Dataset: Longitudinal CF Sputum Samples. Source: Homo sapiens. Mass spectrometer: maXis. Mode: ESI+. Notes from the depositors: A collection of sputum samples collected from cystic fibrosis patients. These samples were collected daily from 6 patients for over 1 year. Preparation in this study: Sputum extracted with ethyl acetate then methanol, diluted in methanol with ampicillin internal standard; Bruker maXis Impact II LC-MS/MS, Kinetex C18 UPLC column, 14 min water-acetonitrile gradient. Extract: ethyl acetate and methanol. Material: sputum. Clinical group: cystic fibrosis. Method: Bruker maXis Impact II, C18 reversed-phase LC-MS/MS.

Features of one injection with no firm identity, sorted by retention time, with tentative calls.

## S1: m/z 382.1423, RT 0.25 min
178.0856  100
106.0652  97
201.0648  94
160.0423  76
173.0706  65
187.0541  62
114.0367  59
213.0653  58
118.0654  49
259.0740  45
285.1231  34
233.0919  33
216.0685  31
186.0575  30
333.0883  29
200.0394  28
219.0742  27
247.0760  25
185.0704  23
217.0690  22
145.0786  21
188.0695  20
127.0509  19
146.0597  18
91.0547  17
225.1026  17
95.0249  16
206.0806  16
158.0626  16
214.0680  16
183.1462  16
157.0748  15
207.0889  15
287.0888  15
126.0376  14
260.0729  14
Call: Small ions: 118.0654 C8H8N+, 106.0652 C7H8N+, 91.0547 C7H7+. Often a marker: 91.0547 (benzyl or tropylium); isomers are possible. Ranked ion formulas (unconfirmed): C17H24N3O5S+, score 0.22. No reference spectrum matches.

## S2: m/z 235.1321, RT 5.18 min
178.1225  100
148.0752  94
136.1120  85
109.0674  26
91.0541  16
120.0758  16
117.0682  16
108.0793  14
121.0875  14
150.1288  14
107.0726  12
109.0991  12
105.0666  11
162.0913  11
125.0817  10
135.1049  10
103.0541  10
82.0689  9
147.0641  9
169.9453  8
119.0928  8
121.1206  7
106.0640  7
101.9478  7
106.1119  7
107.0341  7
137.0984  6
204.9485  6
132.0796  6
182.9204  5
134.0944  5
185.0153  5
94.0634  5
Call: Small ions: 103.0541 C8H7+, 91.0541 C7H7+. Often a marker: 91.0541 (benzyl or tropylium); isomers are possible. No confident formula. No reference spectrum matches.

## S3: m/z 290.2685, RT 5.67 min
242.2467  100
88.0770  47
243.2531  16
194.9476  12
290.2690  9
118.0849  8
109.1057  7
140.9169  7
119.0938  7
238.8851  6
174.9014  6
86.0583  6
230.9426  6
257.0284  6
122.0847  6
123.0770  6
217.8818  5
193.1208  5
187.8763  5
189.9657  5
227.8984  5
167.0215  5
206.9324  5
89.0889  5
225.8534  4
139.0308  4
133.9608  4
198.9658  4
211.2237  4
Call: Tentative composition C16H36NO3+. This spectrum alone may not be enough to confirm it.
Fragment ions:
  290.2690 precursor
  242.2467 C15H32NO+ (loss of CH4O2)
  118.0849 C5H12NO2+
  86.0583 C4H8NO+
Structure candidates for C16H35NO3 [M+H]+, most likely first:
  2-[decyl-[2-(2-hydroxyethoxy)ethyl]amino]ethanol, CCCCCCCCCCN(CCO)CCOCCO, p=0.33
  none of these, p=0.67

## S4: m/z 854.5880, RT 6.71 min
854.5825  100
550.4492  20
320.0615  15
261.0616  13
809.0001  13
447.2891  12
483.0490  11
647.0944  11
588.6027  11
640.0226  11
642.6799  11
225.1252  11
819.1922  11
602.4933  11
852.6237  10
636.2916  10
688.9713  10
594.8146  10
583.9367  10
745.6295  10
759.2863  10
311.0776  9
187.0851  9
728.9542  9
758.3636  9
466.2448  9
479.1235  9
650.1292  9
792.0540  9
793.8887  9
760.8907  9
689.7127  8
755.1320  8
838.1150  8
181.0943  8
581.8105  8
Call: Tentative composition C45H86NNaO10P+. This ion alone may not settle the call.

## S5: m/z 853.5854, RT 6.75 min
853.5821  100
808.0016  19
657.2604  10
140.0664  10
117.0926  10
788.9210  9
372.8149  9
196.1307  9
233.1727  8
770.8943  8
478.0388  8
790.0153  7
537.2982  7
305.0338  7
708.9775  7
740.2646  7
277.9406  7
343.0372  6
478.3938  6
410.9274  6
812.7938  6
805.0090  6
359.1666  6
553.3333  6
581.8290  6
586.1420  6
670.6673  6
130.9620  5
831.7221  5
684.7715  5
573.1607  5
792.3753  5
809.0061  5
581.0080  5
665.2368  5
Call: Ion formula C42H86NaO15+; adduct and structure open. This ion alone may not settle the call.

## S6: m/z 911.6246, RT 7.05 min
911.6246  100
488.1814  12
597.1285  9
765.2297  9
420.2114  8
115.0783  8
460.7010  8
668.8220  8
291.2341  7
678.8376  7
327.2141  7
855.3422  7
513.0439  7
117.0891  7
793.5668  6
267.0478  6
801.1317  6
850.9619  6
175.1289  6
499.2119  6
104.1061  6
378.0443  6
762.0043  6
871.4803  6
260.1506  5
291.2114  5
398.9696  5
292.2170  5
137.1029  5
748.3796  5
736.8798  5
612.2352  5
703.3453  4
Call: Tentative composition C45H92NaO16+. This ion alone may not settle the call.

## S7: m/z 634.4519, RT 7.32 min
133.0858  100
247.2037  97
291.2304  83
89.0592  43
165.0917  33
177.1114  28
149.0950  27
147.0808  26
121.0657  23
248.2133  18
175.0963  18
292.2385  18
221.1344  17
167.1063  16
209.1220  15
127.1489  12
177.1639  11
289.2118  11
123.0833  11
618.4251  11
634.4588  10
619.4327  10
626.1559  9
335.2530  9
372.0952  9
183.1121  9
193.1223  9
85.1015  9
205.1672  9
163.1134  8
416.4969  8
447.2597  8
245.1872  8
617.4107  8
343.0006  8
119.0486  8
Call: [M+NH4]+ of C33H60O10; best candidate, uncertain: Nonoxynol-9, CCCCCCCCCc1ccc(OCCOCCOCCOCCOCCOCCOCCOCCOCCO)cc1. Likely class: Phenol ethers.
Fragment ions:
  618.4251 C32H60NO10+ (loss of CH4)
  447.2597 C22H39O9+
  291.2304 C19H31O2+
  247.2037 C17H27O+
  245.1872 C17H25O+
  193.1223 C12H17O2+
  177.1639 C13H21+
  177.1114 C8H17O4+
  175.0963 C8H15O4+
  167.1063 C10H15O2+
  165.0917 C10H13O2+
  149.0950 C10H13O+
  147.0808 C10H11O+
  133.0858 C6H13O3+
  127.1489 C9H19+
  121.0657 C8H9O+
  119.0486 C8H7O+
  89.0592 C4H9O2+
  85.1015 C6H13+
Structure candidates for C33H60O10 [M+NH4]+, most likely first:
  Nonoxynol-9, CCCCCCCCCc1ccc(OCCOCCOCCOCCOCCOCCOCCOCCOCCO)cc1, p=0.51
  CCC(C)CCC(CC)c1ccc(OCCOCCOCCOCCOCCOCCOCCOCCOCCO)cc1, p=0.07
  CCC(C)CC(C)(CC)c1ccc(OCCOCCOCCOCCOCCOCCOCCOCCOCCO)cc1, p=0.06
  CCCCCCC(C)(C)c1ccc(OCCOCCOCCOCCOCCOCCOCCOCCOCCO)cc1, p=0.05
  none of these, p=0.31

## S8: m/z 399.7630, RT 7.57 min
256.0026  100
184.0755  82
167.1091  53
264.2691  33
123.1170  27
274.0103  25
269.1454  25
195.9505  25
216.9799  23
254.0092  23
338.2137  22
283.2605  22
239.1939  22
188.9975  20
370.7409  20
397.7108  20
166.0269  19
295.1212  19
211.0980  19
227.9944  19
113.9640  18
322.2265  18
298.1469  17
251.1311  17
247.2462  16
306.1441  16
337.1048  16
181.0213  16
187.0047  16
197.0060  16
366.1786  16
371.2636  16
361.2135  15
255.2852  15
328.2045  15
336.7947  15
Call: Small ions: 123.1170 C9H15+. No confident formula. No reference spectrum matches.

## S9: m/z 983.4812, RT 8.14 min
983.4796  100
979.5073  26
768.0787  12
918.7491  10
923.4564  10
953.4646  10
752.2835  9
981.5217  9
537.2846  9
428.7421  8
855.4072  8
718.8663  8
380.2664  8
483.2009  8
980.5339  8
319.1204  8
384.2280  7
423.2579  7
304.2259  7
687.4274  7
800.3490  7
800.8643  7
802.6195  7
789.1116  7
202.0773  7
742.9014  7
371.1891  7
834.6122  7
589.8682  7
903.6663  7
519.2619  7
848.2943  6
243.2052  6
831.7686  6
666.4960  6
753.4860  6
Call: Neutral losses: CH2O to 953.4646, C2H4O2 to 923.4564. No confident formula. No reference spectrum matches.

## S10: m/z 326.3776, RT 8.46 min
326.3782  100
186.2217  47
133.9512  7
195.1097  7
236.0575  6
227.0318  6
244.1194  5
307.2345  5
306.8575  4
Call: Tentatively Didecyl-dimethylammonium, CCCCCCCCCC[N+](C)(C)CCCCCCCCCC or a related isomer (C22H48N, [M]+). Likely class: Organonitrogen compounds.
Fragment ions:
  326.3782 precursor
  186.2217 C12H28N+
Structure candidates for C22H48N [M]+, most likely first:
  Didecyl-dimethylammonium, CCCCCCCCCC[N+](C)(C)CCCCCCCCCC, p=0.68
  none of these, p=0.32

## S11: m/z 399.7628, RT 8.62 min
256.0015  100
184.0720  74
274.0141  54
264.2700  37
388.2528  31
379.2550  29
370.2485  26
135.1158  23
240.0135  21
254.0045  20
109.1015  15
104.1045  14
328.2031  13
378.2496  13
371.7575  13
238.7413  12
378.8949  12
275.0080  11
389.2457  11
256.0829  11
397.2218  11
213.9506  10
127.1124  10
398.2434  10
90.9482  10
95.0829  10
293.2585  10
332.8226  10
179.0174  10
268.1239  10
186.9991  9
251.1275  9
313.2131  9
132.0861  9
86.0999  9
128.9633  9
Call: Small ions: 127.1124 C8H15O+, 109.1015 C8H13+. No confident formula. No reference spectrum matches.

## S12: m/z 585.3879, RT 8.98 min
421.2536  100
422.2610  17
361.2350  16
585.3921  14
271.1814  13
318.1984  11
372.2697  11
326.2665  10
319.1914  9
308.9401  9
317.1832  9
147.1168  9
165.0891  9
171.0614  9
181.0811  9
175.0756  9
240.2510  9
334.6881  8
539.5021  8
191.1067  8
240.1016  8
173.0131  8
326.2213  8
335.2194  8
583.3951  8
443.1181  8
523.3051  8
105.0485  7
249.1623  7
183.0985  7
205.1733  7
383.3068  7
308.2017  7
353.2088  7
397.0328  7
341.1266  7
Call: Small ions: 147.1168 C11H15+. Ranked ion formulas (unconfirmed): C34H53N2O6+, score 0.12. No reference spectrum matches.

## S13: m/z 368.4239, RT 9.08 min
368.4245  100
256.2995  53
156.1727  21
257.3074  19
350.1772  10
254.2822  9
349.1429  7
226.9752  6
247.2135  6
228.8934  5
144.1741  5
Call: Tentative composition C25H54N+. This scan alone may not settle the call.

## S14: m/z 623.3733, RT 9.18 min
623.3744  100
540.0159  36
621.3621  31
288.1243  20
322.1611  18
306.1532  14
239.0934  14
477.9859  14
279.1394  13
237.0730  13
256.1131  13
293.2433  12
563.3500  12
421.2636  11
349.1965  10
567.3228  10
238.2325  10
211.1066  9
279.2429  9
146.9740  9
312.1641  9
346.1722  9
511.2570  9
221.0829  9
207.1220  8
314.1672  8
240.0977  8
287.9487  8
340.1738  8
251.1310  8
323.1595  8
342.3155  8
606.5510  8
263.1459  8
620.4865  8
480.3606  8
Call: Neutral losses: C2H4O2 to 563.3500. No confident formula. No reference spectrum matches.

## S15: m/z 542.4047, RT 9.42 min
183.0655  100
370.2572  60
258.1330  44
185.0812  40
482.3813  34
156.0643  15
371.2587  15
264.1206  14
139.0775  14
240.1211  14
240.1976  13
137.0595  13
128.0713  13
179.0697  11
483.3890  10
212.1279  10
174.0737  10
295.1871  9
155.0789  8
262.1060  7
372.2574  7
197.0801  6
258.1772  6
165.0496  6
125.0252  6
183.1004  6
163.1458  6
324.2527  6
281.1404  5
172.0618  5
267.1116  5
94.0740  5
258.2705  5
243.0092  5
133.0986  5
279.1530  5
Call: Neutral losses: C2H4O2 to 482.3813. Small ions: 128.0713 C6H10NO2+. No confident formula. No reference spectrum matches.

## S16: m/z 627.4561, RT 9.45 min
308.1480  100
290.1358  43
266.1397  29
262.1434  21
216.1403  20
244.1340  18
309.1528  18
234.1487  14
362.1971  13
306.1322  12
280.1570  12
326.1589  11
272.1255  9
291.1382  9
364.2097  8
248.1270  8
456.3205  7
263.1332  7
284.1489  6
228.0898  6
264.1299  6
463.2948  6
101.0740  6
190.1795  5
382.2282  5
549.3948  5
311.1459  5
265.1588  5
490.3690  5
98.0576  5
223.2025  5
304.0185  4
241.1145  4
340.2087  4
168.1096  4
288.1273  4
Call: Ranked ion formulas (unconfirmed): C34H63N2O8+, score 0.16. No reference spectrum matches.
